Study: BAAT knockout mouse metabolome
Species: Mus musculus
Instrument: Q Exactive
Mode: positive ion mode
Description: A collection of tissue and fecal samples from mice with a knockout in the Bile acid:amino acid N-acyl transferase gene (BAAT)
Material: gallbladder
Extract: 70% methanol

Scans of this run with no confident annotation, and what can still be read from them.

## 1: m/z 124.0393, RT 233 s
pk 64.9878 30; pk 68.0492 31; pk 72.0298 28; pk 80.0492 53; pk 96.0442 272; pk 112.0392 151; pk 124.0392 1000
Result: C6H6NO2+; most likely C6H5NO2 as [M+H]+. No structure assigned. Confidence 0.79.
Annotated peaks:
- 68.0492 C4H6N+ loss of C2O2
- 80.0492 C5H6N+ loss of CO2
- 96.0442 C5H6NO+ loss of CO
- 124.0392 C6H6NO2+ precursor

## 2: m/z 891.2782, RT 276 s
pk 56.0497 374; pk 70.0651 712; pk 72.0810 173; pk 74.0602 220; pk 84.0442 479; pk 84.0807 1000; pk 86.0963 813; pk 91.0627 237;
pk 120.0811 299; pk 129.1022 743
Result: Small ions: 129.1022 C6H13N2O+, 120.0811 C8H10N+, 86.0963 C5H12N+, 84.0807 C5H10N+, 84.0442 C4H6NO+, 74.0602 C3H8NO+, 72.0810 C4H10N+, 70.0651 C4H8N+, 56.0497 C3H6N+.

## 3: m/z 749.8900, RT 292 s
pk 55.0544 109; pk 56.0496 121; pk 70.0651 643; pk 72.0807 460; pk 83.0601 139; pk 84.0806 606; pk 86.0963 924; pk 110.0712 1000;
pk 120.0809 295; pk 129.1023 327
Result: Small ions: 129.1023 C6H13N2O+, 120.0809 C8H10N+, 110.0712 C5H8N3+, 86.0963 C5H12N+, 84.0806 C5H10N+, 83.0601 C4H7N2+, 72.0807 C4H10N+, 70.0651 C4H8N+, 56.0496 C3H6N+, 55.0544 C4H7+.

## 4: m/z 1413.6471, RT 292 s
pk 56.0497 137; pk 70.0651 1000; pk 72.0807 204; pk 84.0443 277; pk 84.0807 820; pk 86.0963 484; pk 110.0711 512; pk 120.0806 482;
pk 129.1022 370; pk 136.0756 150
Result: Small ions: 136.0756 C8H10NO+, 129.1022 C6H13N2O+, 120.0806 C8H10N+, 110.0711 C5H8N3+, 86.0963 C5H12N+, 84.0807 C5H10N+, 84.0443 C4H6NO+, 72.0807 C4H10N+, 70.0651 C4H8N+, 56.0497 C3H6N+.

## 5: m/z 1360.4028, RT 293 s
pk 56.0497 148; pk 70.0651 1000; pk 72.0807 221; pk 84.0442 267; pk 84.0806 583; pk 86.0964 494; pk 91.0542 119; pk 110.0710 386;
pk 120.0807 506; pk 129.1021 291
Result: Small ions: 129.1021 C6H13N2O+, 120.0807 C8H10N+, 110.0710 C5H8N3+, 91.0542 C7H7+, 86.0964 C5H12N+, 84.0806 C5H10N+, 84.0442 C4H6NO+, 72.0807 C4H10N+, 70.0651 C4H8N+, 56.0497 C3H6N+.

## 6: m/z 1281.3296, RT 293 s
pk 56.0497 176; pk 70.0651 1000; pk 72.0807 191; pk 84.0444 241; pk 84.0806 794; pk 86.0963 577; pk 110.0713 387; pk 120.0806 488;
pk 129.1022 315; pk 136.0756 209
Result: Small ions: 136.0756 C8H10NO+, 129.1022 C6H13N2O+, 120.0806 C8H10N+, 110.0713 C5H8N3+, 86.0963 C5H12N+, 84.0806 C5H10N+, 84.0444 C4H6NO+, 72.0807 C4H10N+, 70.0651 C4H8N+, 56.0497 C3H6N+.

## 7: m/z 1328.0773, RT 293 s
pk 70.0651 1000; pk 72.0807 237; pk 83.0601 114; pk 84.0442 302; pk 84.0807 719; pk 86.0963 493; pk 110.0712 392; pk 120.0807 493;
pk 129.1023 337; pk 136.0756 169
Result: Small ions: 136.0756 C8H10NO+, 129.1023 C6H13N2O+, 120.0807 C8H10N+, 110.0712 C5H8N3+, 86.0963 C5H12N+, 84.0807 C5H10N+, 84.0442 C4H6NO+, 83.0601 C4H7N2+, 72.0807 C4H10N+, 70.0651 C4H8N+.

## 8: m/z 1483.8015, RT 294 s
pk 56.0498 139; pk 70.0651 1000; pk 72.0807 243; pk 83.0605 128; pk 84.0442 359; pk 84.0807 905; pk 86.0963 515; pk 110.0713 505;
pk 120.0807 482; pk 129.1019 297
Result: Small ions: 129.1019 C6H13N2O+, 120.0807 C8H10N+, 110.0713 C5H8N3+, 86.0963 C5H12N+, 84.0807 C5H10N+, 84.0442 C4H6NO+, 83.0605 C4H7N2+, 72.0807 C4H10N+, 70.0651 C4H8N+, 56.0498 C3H6N+.

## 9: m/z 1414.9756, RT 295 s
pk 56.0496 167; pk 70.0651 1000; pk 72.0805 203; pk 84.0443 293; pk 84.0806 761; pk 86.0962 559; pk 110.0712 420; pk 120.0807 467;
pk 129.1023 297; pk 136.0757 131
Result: Small ions: 136.0757 C8H10NO+, 129.1023 C6H13N2O+, 120.0807 C8H10N+, 110.0712 C5H8N3+, 86.0962 C5H12N+, 84.0806 C5H10N+, 84.0443 C4H6NO+, 72.0805 C4H10N+, 70.0651 C4H8N+, 56.0496 C3H6N+.

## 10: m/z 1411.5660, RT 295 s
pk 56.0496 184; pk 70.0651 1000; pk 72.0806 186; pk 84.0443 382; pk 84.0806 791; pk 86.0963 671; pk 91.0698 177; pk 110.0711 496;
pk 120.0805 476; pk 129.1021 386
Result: Small ions: 129.1021 C6H13N2O+, 120.0805 C8H10N+, 110.0711 C5H8N3+, 86.0963 C5H12N+, 84.0806 C5H10N+, 84.0443 C4H6NO+, 72.0806 C4H10N+, 70.0651 C4H8N+, 56.0496 C3H6N+.

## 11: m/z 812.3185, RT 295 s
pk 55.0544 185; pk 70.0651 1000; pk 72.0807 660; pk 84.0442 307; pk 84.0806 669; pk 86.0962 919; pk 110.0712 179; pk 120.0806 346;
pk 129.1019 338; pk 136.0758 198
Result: Small ions: 136.0758 C8H10NO+, 129.1019 C6H13N2O+, 120.0806 C8H10N+, 110.0712 C5H8N3+, 86.0962 C5H12N+, 84.0806 C5H10N+, 84.0442 C4H6NO+, 72.0807 C4H10N+, 70.0651 C4H8N+, 55.0544 C4H7+.

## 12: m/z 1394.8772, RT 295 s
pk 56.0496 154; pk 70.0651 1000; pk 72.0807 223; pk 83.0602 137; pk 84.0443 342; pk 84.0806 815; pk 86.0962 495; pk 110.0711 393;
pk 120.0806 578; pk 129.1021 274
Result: Small ions: 129.1021 C6H13N2O+, 120.0806 C8H10N+, 110.0711 C5H8N3+, 86.0962 C5H12N+, 84.0806 C5H10N+, 84.0443 C4H6NO+, 83.0602 C4H7N2+, 72.0807 C4H10N+, 70.0651 C4H8N+, 56.0496 C3H6N+.

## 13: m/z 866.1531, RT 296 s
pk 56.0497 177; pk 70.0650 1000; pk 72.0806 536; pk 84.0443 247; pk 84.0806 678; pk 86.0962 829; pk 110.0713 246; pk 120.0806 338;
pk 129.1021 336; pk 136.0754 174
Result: Small ions: 136.0754 C8H10NO+, 129.1021 C6H13N2O+, 120.0806 C8H10N+, 110.0713 C5H8N3+, 86.0962 C5H12N+, 84.0806 C5H10N+, 84.0443 C4H6NO+, 72.0806 C4H10N+, 70.0650 C4H8N+, 56.0497 C3H6N+.

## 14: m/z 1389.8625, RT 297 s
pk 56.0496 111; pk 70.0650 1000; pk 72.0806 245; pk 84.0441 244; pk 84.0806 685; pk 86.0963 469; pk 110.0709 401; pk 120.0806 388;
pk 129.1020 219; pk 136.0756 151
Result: Small ions: 136.0756 C8H10NO+, 129.1020 C6H13N2O+, 120.0806 C8H10N+, 110.0709 C5H8N3+, 86.0963 C5H12N+, 84.0806 C5H10N+, 84.0441 C4H6NO+, 72.0806 C4H10N+, 70.0650 C4H8N+, 56.0496 C3H6N+.

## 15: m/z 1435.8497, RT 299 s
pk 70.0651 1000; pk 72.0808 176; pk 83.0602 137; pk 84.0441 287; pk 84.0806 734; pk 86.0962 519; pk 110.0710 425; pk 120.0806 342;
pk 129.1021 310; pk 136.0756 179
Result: Small ions: 136.0756 C8H10NO+, 129.1021 C6H13N2O+, 120.0806 C8H10N+, 110.0710 C5H8N3+, 86.0962 C5H12N+, 84.0806 C5H10N+, 84.0441 C4H6NO+, 83.0602 C4H7N2+, 72.0808 C4H10N+, 70.0651 C4H8N+.

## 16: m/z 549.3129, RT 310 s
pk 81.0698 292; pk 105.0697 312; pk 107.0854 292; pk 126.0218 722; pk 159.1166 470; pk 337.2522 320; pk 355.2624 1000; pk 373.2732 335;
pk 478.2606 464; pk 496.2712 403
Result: Small ions: 159.1166 C12H15+, 107.0854 C8H11+, 105.0697 C8H9+, 81.0698 C6H9+.

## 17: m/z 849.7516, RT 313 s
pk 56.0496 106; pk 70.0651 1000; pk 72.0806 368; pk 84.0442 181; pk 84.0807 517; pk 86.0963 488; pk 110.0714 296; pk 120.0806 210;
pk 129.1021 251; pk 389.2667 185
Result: Small ions: 129.1021 C6H13N2O+, 120.0806 C8H10N+, 86.0963 C5H12N+, 84.0807 C5H10N+, 84.0442 C4H6NO+, 72.0806 C4H10N+, 70.0651 C4H8N+, 56.0496 C3H6N+.

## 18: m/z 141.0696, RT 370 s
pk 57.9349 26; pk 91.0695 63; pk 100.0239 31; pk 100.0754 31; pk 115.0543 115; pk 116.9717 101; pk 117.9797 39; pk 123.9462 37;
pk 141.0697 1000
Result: Composition C11H9+; not identified further. Possibly formed in the source.

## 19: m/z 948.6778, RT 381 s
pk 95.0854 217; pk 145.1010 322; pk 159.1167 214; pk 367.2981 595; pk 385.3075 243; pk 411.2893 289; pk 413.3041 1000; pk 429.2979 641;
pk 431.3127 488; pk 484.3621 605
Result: Small ions: 159.1167 C12H15+, 145.1010 C11H13+, 95.0854 C7H11+.

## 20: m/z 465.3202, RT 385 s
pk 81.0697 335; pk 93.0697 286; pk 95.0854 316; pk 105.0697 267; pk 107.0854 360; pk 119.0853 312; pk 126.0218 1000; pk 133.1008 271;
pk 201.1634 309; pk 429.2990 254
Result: Composition C27H45O6+; not identified further. Class: Steroids and steroid derivatives. Confidence 1.00.
Annotated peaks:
- 81.0697 C6H9+
- 93.0697 C7H9+
- 95.0854 C7H11+
- 105.0697 C8H9+
- 107.0854 C8H11+
- 119.0853 C9H11+
- 133.1008 C10H13+
- 201.1634 C15H21+
- 429.2990 C27H41O4+ loss of 2 H2O

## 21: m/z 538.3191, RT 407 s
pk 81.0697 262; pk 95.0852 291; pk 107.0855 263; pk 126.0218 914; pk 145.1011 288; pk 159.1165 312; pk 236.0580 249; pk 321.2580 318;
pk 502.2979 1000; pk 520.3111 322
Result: [M+H-2H2O]+ of C29H51NO8S; a weak lead is CC(CCC(O)C(C)C(=O)NCCS(=O)(=O)O)C1CCC2C3C(O)CC4CC(O)CCC4(C)C3CC(O)C12C or something close to it. Confidence 0.65.
Annotated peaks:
- 81.0697 C6H9+
- 95.0852 C7H11+
- 107.0855 C8H11+
- 126.0218 C2H8NO3S+
- 145.1011 C11H13+
- 159.1165 C12H15+
- 236.0580 C8H14NO5S+
- 321.2580 C24H33+
- 502.2979 C29H44NO4S+ loss of 2 H2O

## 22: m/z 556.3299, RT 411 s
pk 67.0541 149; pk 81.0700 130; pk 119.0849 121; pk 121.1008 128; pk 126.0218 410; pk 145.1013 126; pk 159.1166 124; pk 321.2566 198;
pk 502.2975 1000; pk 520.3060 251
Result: C29H50NO7S+; most likely C29H49NO7S as [M+H]+. No structure assigned. Confidence 0.80.
Annotated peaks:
- 67.0541 C5H7+
- 81.0700 C6H9+
- 119.0849 C9H11+
- 121.1008 C9H13+
- 126.0218 C2H8NO3S+
- 145.1013 C11H13+
- 159.1166 C12H15+
- 502.2975 C29H44NO4S+ loss of 3 H2O

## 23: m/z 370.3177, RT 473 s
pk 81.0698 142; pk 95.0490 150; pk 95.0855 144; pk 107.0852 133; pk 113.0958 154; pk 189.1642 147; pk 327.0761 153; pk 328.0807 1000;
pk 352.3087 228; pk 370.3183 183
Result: Small ions: 113.0958 C7H13O+, 107.0852 C8H11+, 95.0855 C7H11+, 95.0490 C6H7O+, 81.0698 C6H9+.

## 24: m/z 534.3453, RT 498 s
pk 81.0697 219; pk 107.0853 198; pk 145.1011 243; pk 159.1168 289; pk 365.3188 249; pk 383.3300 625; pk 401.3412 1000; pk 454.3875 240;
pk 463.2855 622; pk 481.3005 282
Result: Composition C27H52NO7S+; not identified further. Class: Steroids and steroid derivatives. Confidence 0.99.
Annotated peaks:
- 81.0697 C6H9+
- 107.0853 C8H11+
- 145.1011 C11H13+
- 159.1168 C12H15+
- 454.3875 C27H52NO4+ loss of SO3
- 463.2855 C27H43O4S+ loss of H9NO3
